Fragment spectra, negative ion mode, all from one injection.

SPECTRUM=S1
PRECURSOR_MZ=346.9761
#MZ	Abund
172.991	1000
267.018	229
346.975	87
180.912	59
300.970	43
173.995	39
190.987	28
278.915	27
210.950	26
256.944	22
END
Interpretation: Mass differences fit SO3 to 267.018. Ranked ion formulas (unconfirmed): C9H7N4O7S2- (79% of fragment height). Assuming C9H7N4O7S2-: peaks explained: 300.970 C8H5N4O5S2-, 267.018 C9H7N4O4S-, 172.991 C6H5O4S-. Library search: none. Energy setting: 20.

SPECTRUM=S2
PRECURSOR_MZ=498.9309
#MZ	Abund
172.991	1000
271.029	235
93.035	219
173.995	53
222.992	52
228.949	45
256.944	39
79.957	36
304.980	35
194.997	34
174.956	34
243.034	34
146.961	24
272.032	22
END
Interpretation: Reads as inorganic or metal-containing ion. This scan alone may not settle the call. Energy setting: 50.

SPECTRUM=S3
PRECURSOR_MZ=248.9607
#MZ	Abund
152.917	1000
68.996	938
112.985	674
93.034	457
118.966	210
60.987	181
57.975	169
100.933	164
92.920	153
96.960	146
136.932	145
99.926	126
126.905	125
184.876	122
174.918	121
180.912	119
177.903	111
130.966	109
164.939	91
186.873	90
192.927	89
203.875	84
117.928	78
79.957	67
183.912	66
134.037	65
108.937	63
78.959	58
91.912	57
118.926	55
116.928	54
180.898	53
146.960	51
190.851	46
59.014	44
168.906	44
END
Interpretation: Reads as inorganic or metal-containing ion. Energy setting: 50.

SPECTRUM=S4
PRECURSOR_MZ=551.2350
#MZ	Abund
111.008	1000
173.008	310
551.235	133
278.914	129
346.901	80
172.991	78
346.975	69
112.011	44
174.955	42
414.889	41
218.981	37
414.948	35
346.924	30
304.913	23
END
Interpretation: Tentative composition C24H39O14-. Energy setting: 20.
Peak formulas, by exact mass: 551.235: precursor; 173.008: C6H5O6-; 111.008: C5H3O3-

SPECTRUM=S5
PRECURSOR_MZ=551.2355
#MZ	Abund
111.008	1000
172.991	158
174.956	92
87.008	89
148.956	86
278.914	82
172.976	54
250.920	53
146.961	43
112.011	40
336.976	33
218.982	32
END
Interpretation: Tentative composition C24H39O14-. Energy setting: 50.
Peak formulas, by exact mass: 111.008: C5H3O3-; 87.008: C3H3O3-

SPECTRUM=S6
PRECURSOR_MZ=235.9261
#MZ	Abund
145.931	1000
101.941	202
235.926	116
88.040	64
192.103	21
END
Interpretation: Reads as inorganic or metal-containing ion. This scan alone may not settle the call. Energy setting: 10.

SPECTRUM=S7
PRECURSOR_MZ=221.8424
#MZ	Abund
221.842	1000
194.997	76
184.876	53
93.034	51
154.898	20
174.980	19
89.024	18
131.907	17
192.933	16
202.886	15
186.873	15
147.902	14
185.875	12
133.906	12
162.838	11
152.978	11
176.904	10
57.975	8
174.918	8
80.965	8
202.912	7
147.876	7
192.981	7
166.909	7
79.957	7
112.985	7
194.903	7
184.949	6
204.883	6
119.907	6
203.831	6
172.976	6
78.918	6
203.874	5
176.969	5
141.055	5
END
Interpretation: Reads as inorganic or metal-containing ion. Energy setting: 20.

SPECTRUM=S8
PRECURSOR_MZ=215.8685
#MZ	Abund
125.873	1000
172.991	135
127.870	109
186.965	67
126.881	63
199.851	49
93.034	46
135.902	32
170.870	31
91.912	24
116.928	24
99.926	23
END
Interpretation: Reads as inorganic or metal-containing ion. Energy setting: 25.

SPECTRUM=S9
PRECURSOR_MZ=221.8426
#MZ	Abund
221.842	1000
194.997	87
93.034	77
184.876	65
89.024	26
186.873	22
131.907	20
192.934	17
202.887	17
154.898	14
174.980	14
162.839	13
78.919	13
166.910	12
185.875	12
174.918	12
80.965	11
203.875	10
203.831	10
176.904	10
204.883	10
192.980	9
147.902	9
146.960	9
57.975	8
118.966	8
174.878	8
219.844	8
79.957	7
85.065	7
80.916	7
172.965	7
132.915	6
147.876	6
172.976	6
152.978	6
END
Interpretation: Reads as inorganic or metal-containing ion. Energy setting: 25.

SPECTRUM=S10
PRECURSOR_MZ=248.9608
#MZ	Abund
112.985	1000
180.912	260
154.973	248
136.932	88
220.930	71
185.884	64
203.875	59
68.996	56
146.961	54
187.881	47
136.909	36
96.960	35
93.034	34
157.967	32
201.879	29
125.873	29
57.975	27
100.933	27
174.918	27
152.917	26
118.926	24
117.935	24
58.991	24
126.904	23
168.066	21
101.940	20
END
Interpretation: Reads as inorganic or metal-containing ion. Energy setting: 25.

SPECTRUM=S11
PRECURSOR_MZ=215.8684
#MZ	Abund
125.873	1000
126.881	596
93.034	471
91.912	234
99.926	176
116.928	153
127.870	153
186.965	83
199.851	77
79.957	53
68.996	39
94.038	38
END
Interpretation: Reads as inorganic or metal-containing ion. Energy setting: 50.

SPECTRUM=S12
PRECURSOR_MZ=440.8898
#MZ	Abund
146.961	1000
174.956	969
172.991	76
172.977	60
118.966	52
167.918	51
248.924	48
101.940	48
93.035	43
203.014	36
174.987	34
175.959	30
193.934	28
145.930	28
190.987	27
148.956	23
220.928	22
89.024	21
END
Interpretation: Reads as inorganic or metal-containing ion. Energy setting: 50.

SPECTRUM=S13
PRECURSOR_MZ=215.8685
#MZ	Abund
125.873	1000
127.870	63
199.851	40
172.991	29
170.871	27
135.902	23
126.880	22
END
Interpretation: Reads as inorganic or metal-containing ion. Energy setting: 20.

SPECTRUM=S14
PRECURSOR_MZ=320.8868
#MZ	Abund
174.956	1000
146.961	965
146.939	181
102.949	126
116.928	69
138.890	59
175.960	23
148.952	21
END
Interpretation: Reads as inorganic or metal-containing ion. Energy setting: 30.

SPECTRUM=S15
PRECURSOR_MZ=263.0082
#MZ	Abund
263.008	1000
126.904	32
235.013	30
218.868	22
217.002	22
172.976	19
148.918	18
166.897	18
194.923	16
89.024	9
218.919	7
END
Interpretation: Reads as inorganic or metal-containing ion. Energy setting: 10.

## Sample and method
Organism listed for the study: Homo sapiens
Title: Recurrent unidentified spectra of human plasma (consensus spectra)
